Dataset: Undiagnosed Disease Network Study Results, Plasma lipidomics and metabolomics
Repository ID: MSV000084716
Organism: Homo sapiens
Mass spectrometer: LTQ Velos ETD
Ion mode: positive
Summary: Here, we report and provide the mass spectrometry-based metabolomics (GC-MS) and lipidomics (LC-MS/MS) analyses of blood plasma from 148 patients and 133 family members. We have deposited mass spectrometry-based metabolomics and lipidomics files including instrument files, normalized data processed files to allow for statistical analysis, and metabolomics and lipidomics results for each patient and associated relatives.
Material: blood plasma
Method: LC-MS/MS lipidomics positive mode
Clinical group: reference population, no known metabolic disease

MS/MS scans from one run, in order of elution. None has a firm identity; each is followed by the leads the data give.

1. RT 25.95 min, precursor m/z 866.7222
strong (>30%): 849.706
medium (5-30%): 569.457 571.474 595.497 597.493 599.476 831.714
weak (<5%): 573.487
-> Ion formula C55H96NO6+; adduct and structure open.

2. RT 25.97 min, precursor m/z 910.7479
strong (>30%): 599.613 [C42H79O+] 601.593 [C41H77O2+] 893.793
medium (5-30%): 875.810
weak (<5%): 597.664 611.530 613.556 [C41H73O3+]
-> Tentative composition C57H100NO7+. This scan alone may not settle the call.

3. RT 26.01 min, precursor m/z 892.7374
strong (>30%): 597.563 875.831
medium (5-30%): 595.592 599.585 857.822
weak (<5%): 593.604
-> Tentative composition C57H98NO6+. This scan alone may not settle the call. Some main peaks are unassigned, so the spectrum may be mixed.

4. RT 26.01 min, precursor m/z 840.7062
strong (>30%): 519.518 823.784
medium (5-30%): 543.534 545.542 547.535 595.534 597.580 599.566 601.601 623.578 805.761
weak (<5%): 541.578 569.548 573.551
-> Tentative composition C53H94NO6+.

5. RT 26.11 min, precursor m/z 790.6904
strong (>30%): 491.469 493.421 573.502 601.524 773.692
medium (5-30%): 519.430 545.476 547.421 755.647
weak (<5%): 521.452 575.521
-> Ion formula C49H92NO6+; adduct and structure open. This scan alone may not settle the call.

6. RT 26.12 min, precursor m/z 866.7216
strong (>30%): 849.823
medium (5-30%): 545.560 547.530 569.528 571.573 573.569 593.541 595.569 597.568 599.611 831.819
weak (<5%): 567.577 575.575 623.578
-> Tentative composition C55H96NO6+.

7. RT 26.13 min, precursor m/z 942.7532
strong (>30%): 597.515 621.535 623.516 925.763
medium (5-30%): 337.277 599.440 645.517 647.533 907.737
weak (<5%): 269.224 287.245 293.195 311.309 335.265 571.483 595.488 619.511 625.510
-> Tentative composition C61H100NO6+.

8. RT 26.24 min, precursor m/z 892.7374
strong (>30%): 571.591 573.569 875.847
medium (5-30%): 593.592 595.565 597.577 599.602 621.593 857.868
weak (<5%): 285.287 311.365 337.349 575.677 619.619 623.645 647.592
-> Ion formula C57H98NO6+; adduct and structure open. This scan alone may not settle the call.

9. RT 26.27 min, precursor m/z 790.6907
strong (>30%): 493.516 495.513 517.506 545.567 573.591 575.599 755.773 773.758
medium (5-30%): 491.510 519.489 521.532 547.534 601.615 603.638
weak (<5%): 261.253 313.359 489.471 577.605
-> Tentative composition C49H92NO6+. This scan alone may not settle the call.

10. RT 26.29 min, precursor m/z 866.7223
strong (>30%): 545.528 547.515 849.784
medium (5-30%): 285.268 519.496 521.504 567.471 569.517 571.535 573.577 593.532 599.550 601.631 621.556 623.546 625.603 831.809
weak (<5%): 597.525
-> Tentative composition C55H96NO6+. This scan alone may not settle the call.

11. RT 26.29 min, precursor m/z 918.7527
strong (>30%): 317.209 318.213 597.492 [C42H63NO+•]
medium (5-30%): 91.054 [C7H7+] 95.085 [C7H11+] 109.101 [C8H13+] 119.085 [C9H11+] 121.102 [C9H13+] 123.117 [C9H15+] 131.085 [C10H11+] 147.117 [C11H15+] 319.226 [C20H31O3+] 337.272 599.505 [C39H67O4+] 621.491 636.471 637.485 638.489 [C41H66O5+•]
-> Ion formula C59H100NO6+; adduct and structure open. Class: Glycerolipids.

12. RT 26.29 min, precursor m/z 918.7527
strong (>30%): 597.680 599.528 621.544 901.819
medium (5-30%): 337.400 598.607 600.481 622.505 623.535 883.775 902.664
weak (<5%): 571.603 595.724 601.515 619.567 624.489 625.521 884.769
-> Tentative composition C59H100NO6+.

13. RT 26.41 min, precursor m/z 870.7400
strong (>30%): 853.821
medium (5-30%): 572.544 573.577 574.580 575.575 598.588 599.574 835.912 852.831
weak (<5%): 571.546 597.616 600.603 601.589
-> Tentative composition C55H98NO6+. What was isolated is the M+2 isotope of that ion.

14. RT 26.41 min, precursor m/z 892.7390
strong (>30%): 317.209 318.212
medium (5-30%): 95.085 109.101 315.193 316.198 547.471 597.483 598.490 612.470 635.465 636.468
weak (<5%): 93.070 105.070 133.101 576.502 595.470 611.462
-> Tentative composition C57H98NO6+. This scan alone may not settle the call.

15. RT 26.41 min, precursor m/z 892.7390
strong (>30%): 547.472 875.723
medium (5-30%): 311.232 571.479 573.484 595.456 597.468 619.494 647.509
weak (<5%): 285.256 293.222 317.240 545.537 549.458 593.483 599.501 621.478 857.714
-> Ion formula C57H98NO6+; adduct and structure open. This scan alone may not settle the call.

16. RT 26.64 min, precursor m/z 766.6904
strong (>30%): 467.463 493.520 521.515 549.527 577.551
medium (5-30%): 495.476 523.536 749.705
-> Tentative composition C47H92NO6+. This scan alone may not settle the call.

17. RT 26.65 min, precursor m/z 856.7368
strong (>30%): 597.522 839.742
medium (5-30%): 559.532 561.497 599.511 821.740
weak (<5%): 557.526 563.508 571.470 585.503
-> Ion formula C54H98NO6+; adduct and structure open.

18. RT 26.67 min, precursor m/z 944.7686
strong (>30%): 599.587 623.611 [C44H79O+] 625.610 [C40H81O4+] 927.867
medium (5-30%): 337.329 339.350 597.613 601.636 621.619 [C41H81O3+] 645.567 [C41H75NO4+•] 647.602 649.694 671.638 909.892
weak (<5%): 269.314 285.239 287.349 627.615
-> Tentative composition C61H102NO6+.

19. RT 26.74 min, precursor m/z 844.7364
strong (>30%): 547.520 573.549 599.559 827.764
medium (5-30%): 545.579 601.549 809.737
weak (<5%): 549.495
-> Tentative composition C53H98NO6+. This scan alone may not settle the call.

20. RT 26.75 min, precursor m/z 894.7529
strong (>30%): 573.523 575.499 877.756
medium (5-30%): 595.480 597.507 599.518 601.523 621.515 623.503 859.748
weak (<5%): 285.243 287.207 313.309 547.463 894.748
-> Ion formula C57H100NO6+; adduct and structure open.

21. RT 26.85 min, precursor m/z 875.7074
strong (>30%): 875.710 [C55H96NaO6+ precursor]
medium (5-30%): 573.487 [C37H65O4+] 574.491 595.470 596.473 599.503 [C39H67O4+] 621.485
weak (<5%): 95.085 [C7H11+] 135.117 [C10H15+] 237.221 [C16H29O+] 263.237 [C18H31O+] 303.229 [C18H32NaO2+] 571.473 [C37H63O4+] 575.502 593.455 597.485 [C37H66NaO4+] 600.507 622.489
-> Tentative composition C55H96NaO6+.

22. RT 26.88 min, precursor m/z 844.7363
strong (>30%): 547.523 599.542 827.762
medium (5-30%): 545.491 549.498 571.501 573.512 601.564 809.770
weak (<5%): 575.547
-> Tentative composition C53H98NO6+. Some main peaks are unassigned, so the spectrum may be mixed.

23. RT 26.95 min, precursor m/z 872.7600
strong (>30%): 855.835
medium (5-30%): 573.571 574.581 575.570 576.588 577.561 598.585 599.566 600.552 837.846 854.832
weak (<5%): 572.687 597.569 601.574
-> Ion formula C55H100NO6+; adduct and structure open. What was isolated is the M+2 isotope of that ion.

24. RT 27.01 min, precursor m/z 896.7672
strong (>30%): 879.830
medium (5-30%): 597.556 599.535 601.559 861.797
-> Tentative composition C57H102NO6+. Some main peaks are unassigned, so the spectrum may be mixed.

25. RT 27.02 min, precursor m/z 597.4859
strong (>30%): 95.085 [C7H11+] 121.101 [C9H13+] 597.488 [C39H65O4+ precursor]
medium (5-30%): 91.054 [C7H7+] 93.070 [C7H9+] 105.070 [C8H9+] 107.085 [C8H11+] 109.101 [C8H13+] 119.085 [C9H11+] 123.117 [C9H15+] 133.101 [C10H13+] 135.117 [C10H15+] 147.117 [C11H15+] 149.133 [C11H17+] 161.133 [C12H17+] 163.148 [C12H19+] 261.221 [C18H29O+] 263.237 [C18H31O+]
-> Tentative composition C39H65O4+.
